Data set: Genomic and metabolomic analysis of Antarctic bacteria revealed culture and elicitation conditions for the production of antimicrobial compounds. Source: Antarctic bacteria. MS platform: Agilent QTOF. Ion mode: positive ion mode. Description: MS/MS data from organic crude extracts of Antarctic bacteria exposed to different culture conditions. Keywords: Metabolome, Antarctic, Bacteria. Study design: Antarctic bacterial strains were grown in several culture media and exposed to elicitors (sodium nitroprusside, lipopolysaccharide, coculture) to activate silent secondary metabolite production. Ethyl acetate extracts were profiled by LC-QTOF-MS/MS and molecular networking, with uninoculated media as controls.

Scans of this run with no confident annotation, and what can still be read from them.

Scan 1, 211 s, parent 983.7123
55.0528: 16 "C4H7+"
57.0324: 14 "C3H5O+"
67.0524: 13
69.0688: 42 "C5H9+"
71.0821: 22
79.0549: 17 "C6H7+"
81.0317: 11
81.0688: 23
85.0651: 14 "C5H9O+"
85.1004: 16 "C6H13+"
93.0664: 21
95.0837: 22
96.0861: 12
97.0979: 19
107.0808: 9
121.0986: 13
133.1003: 8 "C10H13+"
137.1322: 9 "C10H17+"
161.1348: 8
183.1679: 10
321.2347: 10
335.2159: 100 "C18H32NaO4+"
336.2172: 13
337.2225: 11
349.1860: 15 "C16H29O8+"
350.1988: 14
361.2511: 9
375.2450: 22
671.4779: 70 "C39H68NaO7+"
672.4886: 24
673.4790: 8 "C35H70NaO10+"
685.4559: 64
686.4631: 23
687.4639: 11
689.4794: 18
983.7123: 18 "C57H100NaO11+ precursor"
ID: C57H100NaO11+; most likely C57H100O11 as [M+Na]+. No structure assigned. Likely class: Glycerolipids.

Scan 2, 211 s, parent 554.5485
55.0549: 14 "C4H7+"
57.0698: 100 "C4H9+"
58.0699: 6
67.0538: 7 "C5H7+"
69.0697: 9 "C5H9+"
70.0652: 34
71.0666: 5
71.0858: 27 "C5H11+"
73.0288: 12 "C3H5O2+"
85.1010: 4 "C6H13+"
87.0444: 5 "C4H7O2+"
88.0755: 38
102.0892: 7
ID: Best ion formula, uncertain: C35H72NO3+.

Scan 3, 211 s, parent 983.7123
55.0526: 32 "C4H7+"
57.0692: 33 "C4H9+"
58.0340: 15
67.0524: 49
69.0689: 55 "C5H9+"
71.0859: 21 "C5H11+"
81.0695: 46 "C6H9+"
83.0873: 28
85.1019: 15 "C6H13+"
93.0674: 17
95.0840: 33
97.0628: 25 "C4H10NaO+"
97.0990: 32
105.0718: 21
107.0837: 25
109.0999: 18
121.0991: 36
147.1094: 13
277.2120: 16 "C16H30NaO2+"
317.2103: 13
321.2430: 25 "C20H33O3+"
335.2159: 100 "C18H32NaO4+"
349.1949: 99
350.1982: 30
389.2317: 21
658.4923: 13
671.4791: 87
672.4915: 43
674.5074: 15
675.5087: 19
685.4516: 90
685.4741: 69
686.4589: 35
687.4604: 20
689.4945: 30
983.7166: 22 "C57H100NaO11+ precursor"
ID: Best ion formula, uncertain: C57H100NaO11+.
